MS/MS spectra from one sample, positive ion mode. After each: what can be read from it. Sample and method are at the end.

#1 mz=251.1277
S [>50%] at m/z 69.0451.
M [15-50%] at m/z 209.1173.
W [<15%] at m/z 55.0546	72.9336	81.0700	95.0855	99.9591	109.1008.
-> Ion formula C14H19O4+; adduct and structure open. A better scan would help confirm this. Some main peaks are unassigned, so the spectrum may be mixed. tR 4.4 min.

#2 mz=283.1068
S [>50%] at m/z 241.0968 [C14H13N2O2+ loss of C2H2O].
M [15-50%] at m/z 226.0736 [C13H10N2O2+•]	240.0889 [C14H12N2O2+•]	255.1129 [C15H15N2O2+ loss of CO]	283.1068 [C16H15N2O3+ (precursor)].
W [<15%] at m/z 61.0736	89.0602	97.0111	104.8851	111.1172	130.0667	213.1018 [C13H13N2O+ loss of C3H2O2]	227.1170 [C14H15N2O+ loss of C2O2]	229.0972 [C13H13N2O2+ loss of C3H2O].
-> Likely formula C16H14N2O3 ([M+H]+, ion C16H15N2O3+). A better scan would help confirm this. (p = 0.71). tR 8.8 min.

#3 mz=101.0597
S [>50%] at m/z 59.0496 [C3H7O+ loss of C2H2O].
M [15-50%] at m/z 60.0448	97.0076	101.0597 [C5H9O2+ (precursor)].
W [<15%] at m/z 55.0547	56.0498	56.9652	60.9581	61.0287	72.9373	74.0601	78.9972.
-> Likely formula C5H8O2 ([M+H]+, ion C5H9O2+). (p = 0.81). tR 2.8 min.
Chance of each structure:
- 0.37 Acetylacetone, CC(=O)CC(C)=O as [M+H]+
- 0.04 3-hydroxyisovaleric acid, CC(C)(O)CC(=O)O as [M+H-H2O]+
- 0.04 Isopropenyl acetate, C=C(C)OC(C)=O as [M+H]+
- 0.55 something else

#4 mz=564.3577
S [>50%] at m/z 89.0598 [C4H9O2+ from *CCOCCO]	133.0856 [C6H13O3+ from *CCOCCOCCO].
W [<15%] at m/z 59.0806	143.9674	278.8753.
-> Likely dodecaethylene glycol, OCCOCCOCCOCCOCCOCCOCCOCCOCCOCCOCCOCCO (C24H50O13, [M+NH4]+). Class: Organooxygen compounds. (p = 0.77). tR 3.0 min.
Chance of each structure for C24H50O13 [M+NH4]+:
- 0.77 dodecaethylene glycol, OCCOCCOCCOCCOCCOCCOCCOCCOCCOCCOCCOCCO
- 0.03 OCCOCCOCCOCCOCCOCCCCOCCOCCOCCOCCOCCOO
- 0.20 something else

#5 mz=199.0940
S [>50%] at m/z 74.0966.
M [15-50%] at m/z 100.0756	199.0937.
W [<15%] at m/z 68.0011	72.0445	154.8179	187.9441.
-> No formula scored well. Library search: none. tR 2.2 min.

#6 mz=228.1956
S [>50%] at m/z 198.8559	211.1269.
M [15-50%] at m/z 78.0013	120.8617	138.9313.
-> Ion formula C13H26NO2+; adduct and structure open. tR 8.3 min.

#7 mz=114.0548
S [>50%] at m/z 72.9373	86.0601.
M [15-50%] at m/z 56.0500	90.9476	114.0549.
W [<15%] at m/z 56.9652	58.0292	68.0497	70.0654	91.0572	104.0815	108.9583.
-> Ion formula C5H8NO2+; adduct and structure open. tR 0.5 min.

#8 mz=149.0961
S [>50%] at m/z 149.0961 [C10H13O+ (precursor)].
M [15-50%] at m/z 93.0699 [C7H9+ loss of C3H4O]	105.0336 [C7H5O+ loss of C3H8]	121.1011 [C9H13+ loss of CO].
W [<15%] at m/z 79.0544 [C6H7+ loss of C4H6O]	90.9033	91.0541 [C7H7+ loss of C3H6O]	95.0494 [C6H7O+ loss of C4H6]	105.0699 [C8H9+ loss of C2H4O]	107.0856 [C8H11+ loss of C2H2O]	119.0857 [C9H11+ loss of CH2O]	120.0443	121.0289	121.0642 [C8H9O+ loss of C2H4].
-> Likely formula C10H12O ([M+H]+, ion C10H13O+). (p = 0.71). tR 5.9 min.
Chance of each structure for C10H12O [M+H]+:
- 0.11 Mesitaldehyde, Cc1cc(C)c(C=O)c(C)c1
- 0.03 Cuminaldehyde, CC(C)c1ccc(C=O)cc1
- 0.03 2,4,5-trimethylbenzaldehyde, Cc1cc(C)c(C=O)cc1C
- 0.83 something else

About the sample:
Organism or sample type: Rattus norvegicus
MS platform: Q Exactive
Preparation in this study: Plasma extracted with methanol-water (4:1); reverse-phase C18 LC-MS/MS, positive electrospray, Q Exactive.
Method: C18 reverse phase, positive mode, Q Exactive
Light cycle: circadian disruption
Treatment: control diet
Material: blood plasma
Latitude and longitude as deposited: 40.10 N, 102.50 W
Strain: Sprague-Dawley
Extract: methanol-water (4:1)
Time: day 60
Dataset: ONR Primary - Rat - plasma
Accession: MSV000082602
